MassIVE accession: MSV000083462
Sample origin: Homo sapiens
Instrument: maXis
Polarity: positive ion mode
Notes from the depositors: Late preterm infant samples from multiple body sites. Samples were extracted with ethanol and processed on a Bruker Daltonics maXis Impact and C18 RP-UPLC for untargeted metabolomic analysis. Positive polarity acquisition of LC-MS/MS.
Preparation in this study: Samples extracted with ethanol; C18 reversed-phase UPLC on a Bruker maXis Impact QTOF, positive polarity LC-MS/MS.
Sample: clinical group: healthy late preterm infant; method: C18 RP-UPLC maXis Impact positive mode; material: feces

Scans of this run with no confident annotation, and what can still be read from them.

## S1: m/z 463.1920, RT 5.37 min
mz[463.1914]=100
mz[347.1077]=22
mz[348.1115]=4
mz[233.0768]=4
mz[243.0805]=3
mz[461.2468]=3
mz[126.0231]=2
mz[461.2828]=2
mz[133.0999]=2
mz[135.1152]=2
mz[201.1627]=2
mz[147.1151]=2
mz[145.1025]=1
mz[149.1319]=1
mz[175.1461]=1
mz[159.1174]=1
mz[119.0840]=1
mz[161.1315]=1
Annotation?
Tentative composition C22H32NaO9+. This scan alone may not settle the call.
Peaks: 145.1025 C11H13+; 159.1174 C12H15+; 233.0768 C11H14NaO4+; 347.1077 C16H20NaO7+ (loss of C6H12O2); 463.1914 C22H32NaO9+ (precursor)

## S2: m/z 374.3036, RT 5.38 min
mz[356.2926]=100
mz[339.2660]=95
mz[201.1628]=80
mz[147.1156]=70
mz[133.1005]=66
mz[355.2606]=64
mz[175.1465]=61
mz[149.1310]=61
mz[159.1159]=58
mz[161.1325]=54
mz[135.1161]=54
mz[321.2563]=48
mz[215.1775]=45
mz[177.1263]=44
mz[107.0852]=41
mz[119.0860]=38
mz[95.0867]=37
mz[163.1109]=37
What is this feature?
Composition C24H40NO2+; not identified further. Class: Steroids and steroid derivatives. This scan alone may not settle the call.
Possible structures (probability): 0.18 CC(CCC(N)=O)C1CCC2C3CC=C4CC(O)CCC4(C)C3CCC12C as [M+H]+; 0.10 CC(CCC(N)=O)C1CCC2C3CC(O)C4CC(O)CCC4(C)C3CCC12C as [M+H-H2O]+ (in silico); 0.72 none of these
Peaks: 95.0867 C7H11+; 107.0852 C8H11+; 119.0860 C9H11+; 133.1005 C10H13+; 135.1161 C10H15+; 147.1156 C11H15+; 149.1310 C11H17+; 159.1159 C12H15+; 161.1325 C12H17+; 163.1109 C11H15O+; 175.1465 C13H19+ (loss of C11H21NO2); 177.1263 C12H17O+ (loss of C12H23NO); 201.1628 C15H21+ (loss of C9H19NO2); 215.1775 C16H23+ (loss of C8H17NO2); 321.2563 C24H33+ (loss of 2 H2O + NH3); 339.2660 C24H35O+ (loss of H2O + NH3); 356.2926 C24H38NO+ (loss of H2O)

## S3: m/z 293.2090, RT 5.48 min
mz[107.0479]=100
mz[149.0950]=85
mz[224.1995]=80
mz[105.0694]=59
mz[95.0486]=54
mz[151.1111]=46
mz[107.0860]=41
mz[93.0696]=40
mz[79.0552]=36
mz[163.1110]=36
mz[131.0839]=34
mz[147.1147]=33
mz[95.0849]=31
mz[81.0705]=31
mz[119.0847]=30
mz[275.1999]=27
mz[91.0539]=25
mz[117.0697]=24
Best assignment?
Tentative composition C18H29O3+. This scan alone may not settle the call.
Peaks: 79.0552 C6H7+; 81.0705 C6H9+; 91.0539 C7H7+; 93.0696 C7H9+; 95.0486 C6H7O+ (loss of C12H22O2); 95.0849 C7H11+ (loss of C11H18O3); 105.0694 C8H9+ (loss of C10H20O3); 107.0479 C7H7O+ (loss of C11H22O2); 107.0860 C8H11+ (loss of C10H18O3); 117.0697 C9H9+ (loss of C9H20O3); 119.0847 C9H11+ (loss of C9H18O3); 131.0839 C10H11+ (loss of C8H18O3); 149.0950 C10H13O+ (loss of C8H16O2); 151.1111 C10H15O+ (loss of C8H14O2); 163.1110 C11H15O+ (loss of C7H14O2); 275.1999 C18H27O2+ (loss of H2O)
